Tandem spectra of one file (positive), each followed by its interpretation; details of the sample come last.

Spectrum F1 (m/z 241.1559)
peak 241.155 100 (precursor); peak 100.076 75 (C5H10NO+); peak 181.134 46 (C10H17N2O+); peak 209.129 20 (C11H17N2O2+)
peak 98.061 16 (C5H8NO+); peak 128.071 13 (C6H10NO2+); peak 213.160 12 (C11H21N2O2+); peak 181.098 5 (C9H13N2O2+)
peak 209.094 5; peak 114.092 4 (C6H12NO+); peak 125.071 4 (C6H9N2O+); peak 195.113 4 (C10H15N2O2+)
peak 86.097 4 (C5H12N+); peak 153.139 4 (C9H17N2+); peak 195.157 3; peak 111.045 3
peak 163.112 2; peak 223.109 2
Assignment: C12H21N2O3+; most likely C12H20N2O3 as [M+H]+. No structure assigned. Class: Carboxylic acids and derivatives. Estimated probability 0.86. It comes off at 317 s.
Chance of each structure for C12H20N2O3 [M+H]+: Gallaecimonamide B, COC12CCCN1C(=O)C(CC(C)C)NC2=O: 0.21; Methylcordysinin A, COC1CCC2C(=O)NC(CC(C)C)C(=O)N12: 0.13; not listed: 0.66

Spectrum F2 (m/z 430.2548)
peak 271.165 100 (C13H23N2O4+); peak 412.285 30; peak 337.253 24; peak 225.160 21 (C12H21N2O2+)
peak 319.243 15; peak 237.124 15 (C12H17N2O3+); peak 285.182 12 (C14H25N2O4+); peak 227.142 11 (C14H17N3+•)
peak 158.081 11 (C7H12NO3+); peak 219.113 11 (C12H15N2O2+); peak 209.133 11 (C16H17+); peak 144.102 10 (C7H14NO2+)
peak 151.050 10 (C7H7N2O2+); peak 155.118 8 (C8H15N2O+); peak 384.194 8; peak 195.077 8 (C9H11N2O3+)
peak 289.156 8; peak 76.040 8 (C2H6NO2+)
Assignment: C20H36N3O7+; most likely C20H35N3O7 as [M+H]+. No structure assigned. Class: Carboxylic acids and derivatives. A better scan would help confirm this. Estimated probability 0.91. It comes off at 318 s.

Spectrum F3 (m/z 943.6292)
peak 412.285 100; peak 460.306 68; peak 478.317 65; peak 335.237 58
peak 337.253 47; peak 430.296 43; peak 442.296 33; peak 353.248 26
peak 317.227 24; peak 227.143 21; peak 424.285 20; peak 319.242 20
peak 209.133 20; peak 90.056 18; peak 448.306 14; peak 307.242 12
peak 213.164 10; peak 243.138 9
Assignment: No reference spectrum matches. No formula scored well. By mass alone: 90.056 C3H8NO2+. It comes off at 322 s.

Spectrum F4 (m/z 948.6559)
peak 412.285 100 (C26H38NO3+); peak 430.296 56 (C26H40NO4+); peak 466.317 51 (C26H44NO6+); peak 337.253 40 (C24H33O+)
peak 448.306 28 (C26H42NO5+); peak 319.242 19 (C24H31+); peak 209.133 8 (C16H17+); peak 227.143 7 (C16H19O+)
peak 158.081 5 (C7H12NO3+); peak 76.040 4 (C2H6NO2+); peak 213.164 4; peak 227.179 3
peak 199.148 3; peak 159.117 2; peak 241.196 2
Assignment: [2M+NH4]+ of C26H43NO6; best candidate, uncertain: glycocholic acid, CC(CCC(=O)NCC(=O)O)C1CCC2C3C(O)CC4CC(O)CCC4(C)C3CC(O)C12C. Class: Steroids and steroid derivatives. This ion alone may not settle the call. Estimated probability 0.64. It comes off at 322 s.

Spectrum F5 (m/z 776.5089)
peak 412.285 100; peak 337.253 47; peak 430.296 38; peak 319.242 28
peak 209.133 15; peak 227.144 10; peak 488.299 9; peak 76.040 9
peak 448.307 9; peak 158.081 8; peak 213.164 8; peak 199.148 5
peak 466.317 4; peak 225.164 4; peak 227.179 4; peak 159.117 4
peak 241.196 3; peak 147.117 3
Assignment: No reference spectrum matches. No formula scored well. By mass alone: 158.081 C7H12NO3+, 76.040 C2H6NO2+. It comes off at 323 s.

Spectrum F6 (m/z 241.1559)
peak 241.155 100 (precursor); peak 100.076 77 (C5H10NO+); peak 181.134 46 (C10H17N2O+); peak 209.129 20 (C11H17N2O2+)
peak 98.061 16 (C5H8NO+); peak 128.071 15 (C6H10NO2+); peak 123.081 14 (C8H11O+); peak 183.102 13 (C10H15O3+)
peak 213.160 11 (C11H21N2O2+); peak 109.065 7 (C7H9O+); peak 181.099 5; peak 209.095 5
peak 149.096 5 (C10H13O+); peak 121.102 4 (C9H13+); peak 114.092 4 (C6H12NO+); peak 125.071 4 (C6H9N2O+)
peak 153.139 4 (C9H17N2+); peak 86.097 4 (C5H12N+)
Assignment: C12H21N2O3+; most likely C12H20N2O3 as [M+H]+. No structure assigned. Class: Carboxylic acids and derivatives. Estimated probability 0.84. It comes off at 325 s.
Chance of each structure for C12H20N2O3 [M+H]+: Gallaecimonamide B, COC12CCCN1C(=O)C(CC(C)C)NC2=O: 0.21; Methylcordysinin A, COC1CCC2C(=O)NC(CC(C)C)C(=O)N12: 0.13; not listed: 0.66

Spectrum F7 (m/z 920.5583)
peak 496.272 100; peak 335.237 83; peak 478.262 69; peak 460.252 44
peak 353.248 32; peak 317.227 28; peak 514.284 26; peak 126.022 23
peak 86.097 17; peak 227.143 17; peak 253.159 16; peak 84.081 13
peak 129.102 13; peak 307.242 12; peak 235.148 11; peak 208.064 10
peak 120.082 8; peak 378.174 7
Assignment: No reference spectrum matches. No formula scored well. By mass alone: 129.102 C6H13N2O+, 120.082 C8H10N+, 86.097 C5H12N+, 84.081 C5H10N+. Often a marker: 86.097 (leucine or isoleucine immonium); isomers are possible. It comes off at 333 s.

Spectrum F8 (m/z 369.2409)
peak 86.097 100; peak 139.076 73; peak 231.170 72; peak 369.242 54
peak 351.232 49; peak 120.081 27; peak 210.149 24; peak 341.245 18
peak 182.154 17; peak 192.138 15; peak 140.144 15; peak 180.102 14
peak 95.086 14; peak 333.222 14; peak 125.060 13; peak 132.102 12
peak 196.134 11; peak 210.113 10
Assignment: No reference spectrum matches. No formula scored well. By mass alone: 140.144 C9H18N+, 132.102 C6H14NO2+, 125.060 C7H9O2+, 120.081 C8H10N+, 95.086 C7H11+, 86.097 C5H12N+. Often a marker: 120.081 (phenylalanine immonium), 86.097 (leucine or isoleucine immonium); isomers are possible. It comes off at 334 s.

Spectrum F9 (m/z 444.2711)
peak 285.181 100 (C14H25N2O4+); peak 271.166 46 (C13H23N2O4+); peak 239.176 18 (C13H23N2O2+); peak 155.118 11 (C8H15N2O+)
peak 444.270 10 (precursor); peak 241.155 10 (C12H21N2O3+); peak 144.102 9 (C7H14NO2+); peak 225.160 9 (C12H21N2O2+)
peak 299.196 7 (C15H27N2O4+); peak 86.097 7 (C5H12N+); peak 412.188 6; peak 201.124 5 (C9H17N2O3+)
peak 140.107 5 (C8H14NO+); peak 158.081 5 (C7H12NO3+); peak 255.171 4 (C13H23N2O3+); peak 126.091 4
peak 98.097 4; peak 400.245 4
Assignment: Ion formula probably C21H38N3O7+. Estimated probability 0.63. It comes off at 337 s.

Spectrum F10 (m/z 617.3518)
peak 177.089 100 (C7H9N6+); peak 207.099 82 (C8H11N6O+); peak 283.152 60; peak 163.073 60 (C6H7N6+)
peak 239.126 45 (C9H15N6O2+); peak 253.141 17 (C10H17N6O2+); peak 301.162 12; peak 209.114 9
peak 269.136 8 (C10H17N6O3+); peak 271.151 7; peak 195.099 7 (C7H11N6O+); peak 315.177 6
peak 86.097 6 (C5H12N+); peak 211.144 4 (C11H19N2O2+); peak 165.089 4; peak 521.275 4
peak 223.130 3; peak 84.081 2
Assignment: Ion formula probably C23H45N12O8+. Estimated probability 0.60. It comes off at 338 s.
Chance of each structure for C23H44N12O8 [M+H]+: COCN(COC)c1nc(NCNc2nc(N(COC)COC)nc(N(COC)COC)n2)nc(N(COC)COC)n1: 0.21; not listed: 0.79

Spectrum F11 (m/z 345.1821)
peak 186.092 100 (C12H12NO+); peak 138.092 43 (C8H12NO+); peak 152.107 32 (C9H14NO+); peak 345.182 21 (precursor)
peak 246.113 18 (C14H16NO3+); peak 120.081 15 (C8H10N+); peak 86.097 15 (C5H12N+); peak 140.107 13 (C8H14NO+)
peak 180.102 12 (C10H14NO2+); peak 299.176 6 (C18H23N2O2+); peak 218.117 5 (C13H16NO2+); peak 110.097 4 (C7H12N+)
peak 166.086 4; peak 86.061 3; peak 96.045 3; peak 285.159 3
peak 232.096 3; peak 156.102 3
Assignment: C19H25N2O4+; most likely C19H24N2O4 as [M+H]+. No structure assigned. Estimated probability 0.79. It comes off at 338 s.

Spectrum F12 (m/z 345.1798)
peak 186.092 100 (C12H12NO+); peak 138.092 49 (C8H12NO+); peak 152.107 26 (C9H14NO+); peak 246.113 22 (C14H16NO3+)
peak 345.181 18 (precursor); peak 120.081 17 (C8H10N+); peak 140.107 15 (C8H14NO+); peak 180.102 12 (C10H14NO2+)
peak 86.097 10 (C5H12N+); peak 166.087 5 (C9H12NO2+); peak 218.118 5 (C13H16NO2+); peak 110.097 4 (C7H12N+)
peak 188.108 4; peak 299.176 3; peak 156.102 3; peak 296.148 3
peak 285.160 3; peak 84.045 2
Assignment: C19H25N2O4+; most likely C19H24N2O4 as [M+H]+. No structure assigned. Estimated probability 0.77. It comes off at 338 s.

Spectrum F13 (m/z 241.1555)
peak 241.155 100 (precursor); peak 100.076 80 (C5H10NO+); peak 181.134 48 (C10H17N2O+); peak 209.129 21 (C11H17N2O2+)
peak 98.061 18 (C5H8NO+); peak 128.071 14 (C6H10NO2+); peak 213.160 12 (C11H21N2O2+); peak 114.092 5 (C6H12NO+)
peak 181.099 5; peak 209.093 5; peak 195.113 5 (C10H15N2O2+); peak 125.071 4 (C6H9N2O+)
peak 86.097 4 (C5H12N+); peak 153.139 4 (C9H17N2+); peak 200.148 3; peak 223.108 3
peak 120.081 2; peak 195.150 2
Assignment: C12H21N2O3+; most likely C12H20N2O3 as [M+H]+. No structure assigned. Estimated probability 0.86. It comes off at 339 s.
Chance of each structure for C12H20N2O3 [M+H]+: Gallaecimonamide B, COC12CCCN1C(=O)C(CC(C)C)NC2=O: 0.21; Methylcordysinin A, COC1CCC2C(=O)NC(CC(C)C)C(=O)N12: 0.13; not listed: 0.66

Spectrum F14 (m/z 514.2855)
peak 335.237 100 (C24H31O+); peak 478.263 59 (C26H40NO5S+); peak 460.253 41 (C26H38NO4S+); peak 317.227 32 (C24H29+)
peak 126.022 31 (C2H8NO3S+); peak 353.248 29 (C24H33O2+); peak 496.273 27 (C26H42NO6S+); peak 227.143 25 (C16H19O+)
peak 235.149 19 (C18H19+); peak 253.159 18 (C18H21O+); peak 209.132 14 (C16H17+); peak 307.241 12 (C23H31+)
peak 199.148 10 (C15H19+); peak 208.065 9 (C7H14NO4S+); peak 225.164 8 (C17H21+); peak 223.149 6 (C17H19+)
peak 183.117 6 (C14H15+); peak 197.133 6 (C15H17+)
Assignment: [M+H]+ of C26H43NO7S; best candidate, uncertain: 7-oxo-taurodeoxycholate, CC(CCC(=O)NCCS(=O)(=O)O)C1CCC2C3C(=O)CC4CC(O)CCC4(C)C3CC(O)C12C. Class: Steroids and steroid derivatives. Estimated probability 0.53. It comes off at 340 s.
Chance of each structure for C26H43NO7S [M+H]+: 7-oxo-taurodeoxycholate, CC(CCC(=O)NCCS(=O)(=O)O)C1CCC2C3C(=O)CC4CC(O)CCC4(C)C3CC(O)C12C: 0.53; not listed: 0.47

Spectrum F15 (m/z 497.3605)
peak 426.301 100 (C27H40NO3+); peak 337.253 52 (C24H33O+); peak 444.311 35 (C27H42NO4+); peak 90.056 30 (C3H8NO2+)
peak 319.242 26 (C24H31+); peak 209.133 13 (C16H17+); peak 227.143 9 (C16H19O+); peak 213.164 8 (C16H21+)
peak 480.332 8 (C27H46NO6+); peak 172.097 8 (C8H14NO3+); peak 462.322 8 (C27H44NO5+); peak 227.179 6 (C17H23+)
peak 199.148 4 (C15H19+); peak 225.164 4; peak 211.148 3; peak 159.117 3
peak 223.148 3; peak 185.133 3
Assignment: [M+NH4]+ of C27H45NO6; a weak lead is CC(CCC(=O)NCCC(=O)O)C1CCC2C3C(O)CC4CC(O)CCC4(C)C3CC(O)C12C or something close to it. Class: Steroids and steroid derivatives. Estimated probability 0.52. It comes off at 346 s.

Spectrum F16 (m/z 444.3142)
peak 426.301 100 (C27H40NO3+); peak 337.253 96 (C24H33O+); peak 90.056 80 (C3H8NO2+); peak 319.242 57 (C24H31+)
peak 285.181 34; peak 209.133 32 (C16H17+); peak 271.166 25; peak 227.143 24 (C16H19O+)
peak 172.097 23 (C8H14NO3+); peak 213.164 21 (C16H21+); peak 199.148 15 (C15H19+); peak 227.179 15 (C17H23+)
peak 412.188 15; peak 159.117 13 (C12H15+); peak 225.163 13; peak 299.195 13
peak 239.177 12; peak 86.097 12 (C5H12N+)
Assignment: [M+H-2H2O]+ of C27H45NO6; probably Ala-CA, CC(NC(=O)CCC(C)C1CCC2C3C(O)CC4CC(O)CCC4(C)C3CC(O)C12C)C(=O)O or a near isomer. Class: Steroids and steroid derivatives. Estimated probability 0.89. It comes off at 346 s.
Chance of each structure for C27H45NO6 [M+H-2H2O]+: Ala-CA, CC(NC(=O)CCC(C)C1CCC2C3C(O)CC4CC(O)CCC4(C)C3CC(O)C12C)C(=O)O: 0.45; Cholylsarcosine, CC(CCC(=O)N(C)CC(=O)O)C1CCC2C3C(O)CC4CC(O)CCC4(C)C3CC(O)C12C: 0.16; not listed: 0.39

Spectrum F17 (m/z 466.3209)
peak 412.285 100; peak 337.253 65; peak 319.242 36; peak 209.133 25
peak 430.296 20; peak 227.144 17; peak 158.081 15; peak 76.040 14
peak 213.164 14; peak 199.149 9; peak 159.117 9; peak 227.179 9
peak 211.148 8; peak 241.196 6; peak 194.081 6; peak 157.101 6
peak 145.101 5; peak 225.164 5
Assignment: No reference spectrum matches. No formula scored well. By mass alone: 159.117 C12H15+, 157.101 C12H13+, 145.101 C11H13+, 76.040 C2H6NO2+. It comes off at 348 s.

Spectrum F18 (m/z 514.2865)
peak 335.237 100 (C24H31O+); peak 478.263 79 (C26H40NO5S+); peak 460.252 57 (C26H38NO4S+); peak 126.022 45 (C2H8NO3S+)
peak 317.227 37 (C24H29+); peak 353.249 29 (C24H33O2+); peak 208.064 29 (C7H14NO4S+); peak 227.143 18 (C16H19O+)
peak 253.159 17 (C18H21O+); peak 235.148 15 (C18H19+); peak 496.272 14 (C26H42NO6S+); peak 209.132 11 (C16H17+)
peak 199.148 10 (C15H19+); peak 86.097 9 (C5H12N+); peak 197.133 8 (C15H17+); peak 164.107 8 (C10H14NO+)
peak 225.164 7 (C17H21+); peak 211.148 7 (C16H19+)
Assignment: [M+H]+ of C26H43NO7S; best candidate, uncertain: 7-oxo-taurodeoxycholate, CC(CCC(=O)NCCS(=O)(=O)O)C1CCC2C3C(=O)CC4CC(O)CCC4(C)C3CC(O)C12C. Estimated probability 0.53. It comes off at 351 s.
Chance of each structure for C26H43NO7S [M+H]+: 7-oxo-taurodeoxycholate, CC(CCC(=O)NCCS(=O)(=O)O)C1CCC2C3C(=O)CC4CC(O)CCC4(C)C3CC(O)C12C: 0.53; not listed: 0.47

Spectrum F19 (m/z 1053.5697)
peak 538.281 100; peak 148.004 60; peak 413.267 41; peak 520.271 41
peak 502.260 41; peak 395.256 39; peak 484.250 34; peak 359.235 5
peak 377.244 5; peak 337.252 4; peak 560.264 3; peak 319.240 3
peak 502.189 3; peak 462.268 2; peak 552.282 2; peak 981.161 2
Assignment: Composition C52H90N2NaO14S2+; not identified further. Class: Steroids and steroid derivatives. Estimated probability 1.00. It comes off at 360 s.

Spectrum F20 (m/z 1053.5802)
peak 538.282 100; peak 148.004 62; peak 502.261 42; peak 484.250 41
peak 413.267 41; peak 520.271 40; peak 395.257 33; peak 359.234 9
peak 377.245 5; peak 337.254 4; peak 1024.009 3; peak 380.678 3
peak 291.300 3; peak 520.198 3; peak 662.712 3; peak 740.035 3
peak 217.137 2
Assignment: Composition C52H90N2NaO14S2+; not identified further. Class: Steroids and steroid derivatives. Estimated probability 1.00. It comes off at 361 s.

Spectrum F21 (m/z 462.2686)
peak 462.268 100 (precursor); peak 337.253 80 (C24H33O+); peak 126.022 67 (C2H8NO3S+); peak 319.242 43 (C24H31+)
peak 209.133 32 (C16H17+); peak 227.144 27 (C16H19O+); peak 208.064 19 (C7H14NO4S+); peak 199.148 18 (C15H19+)
peak 227.179 17 (C17H23+); peak 213.164 16 (C16H21+); peak 159.117 11 (C12H15+); peak 90.056 11 (C3H8NO2+)
peak 185.132 10 (C14H17+); peak 225.164 9 (C17H21+); peak 241.195 9 (C18H25+); peak 145.101 8 (C11H13+)
peak 211.148 8 (C16H19+); peak 157.102 8 (C12H13+)
Assignment: Ion formula probably C26H40NO4S+. Estimated probability 0.64. It comes off at 362 s.

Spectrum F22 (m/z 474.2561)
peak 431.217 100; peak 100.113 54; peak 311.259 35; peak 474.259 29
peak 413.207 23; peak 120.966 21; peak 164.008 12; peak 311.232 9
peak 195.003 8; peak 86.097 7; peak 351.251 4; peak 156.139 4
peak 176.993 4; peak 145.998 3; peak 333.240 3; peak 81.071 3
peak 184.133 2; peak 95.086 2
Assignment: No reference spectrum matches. No formula scored well. By mass alone: 100.113 C6H14N+, 86.097 C5H12N+. It comes off at 376 s.

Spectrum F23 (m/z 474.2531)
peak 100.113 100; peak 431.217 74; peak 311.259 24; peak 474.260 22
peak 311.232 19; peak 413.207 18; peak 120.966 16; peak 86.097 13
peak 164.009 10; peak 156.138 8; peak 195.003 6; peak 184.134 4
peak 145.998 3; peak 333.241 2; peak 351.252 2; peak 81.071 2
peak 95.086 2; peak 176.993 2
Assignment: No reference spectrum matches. No formula scored well. By mass alone: 156.138 C9H18NO+, 100.113 C6H14N+, 86.097 C5H12N+. It comes off at 377 s.

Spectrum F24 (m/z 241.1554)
peak 241.155 100 (precursor); peak 100.076 75 (C5H10NO+); peak 181.134 45 (C10H17N2O+); peak 209.129 23 (C11H17N2O2+)
peak 98.061 16 (C5H8NO+); peak 128.071 13 (C6H10NO2+); peak 213.160 11 (C11H21N2O2+); peak 195.113 5 (C10H15N2O2+)
peak 200.149 5; peak 181.099 4; peak 209.094 4; peak 114.092 4 (C6H12NO+)
peak 125.071 4 (C6H9N2O+); peak 86.097 3 (C5H12N+); peak 153.139 3; peak 223.108 3
peak 195.150 3; peak 153.066 2
Assignment: C12H21N2O3+; most likely C12H20N2O3 as [M+H]+. No structure assigned. Class: Carboxylic acids and derivatives. Estimated probability 0.86. It comes off at 379 s.
Chance of each structure for C12H20N2O3 [M+H]+: Gallaecimonamide B, COC12CCCN1C(=O)C(CC(C)C)NC2=O: 0.21; Methylcordysinin A, COC1CCC2C(=O)NC(CC(C)C)C(=O)N12: 0.13; not listed: 0.66

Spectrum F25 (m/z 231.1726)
peak 86.097 100 (C5H12N+); peak 139.112 56 (C9H15O+); peak 121.102 44 (C9H13+); peak 217.144 42
peak 149.096 14 (C10H13O+); peak 231.171 13 (precursor); peak 81.071 12 (C6H9+); peak 93.070 10 (C7H9+)
peak 132.102 9 (C6H14NO2+); peak 97.102 8 (C7H13+); peak 97.065 7 (C6H9O+); peak 111.117 7 (C8H15+)
peak 86.061 7 (C4H8NO+); peak 107.086 6 (C8H11+); peak 95.086 6 (C7H11+); peak 131.086 6 (C10H11+)
peak 171.138 5 (C10H19O2+); peak 199.108 5
Assignment: C11H23N2O3+; most likely C11H22N2O3 as [M+H]+. No structure assigned. Class: Carboxylic acids and derivatives. Estimated probability 0.85. It comes off at 379 s.

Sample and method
Sample origin: Alteromonas
Instrument: Q Exactive
This injection: medium: iron-supplemented medium; genotype: wild type; extract: PPL SPE, acidified to pH 2
Data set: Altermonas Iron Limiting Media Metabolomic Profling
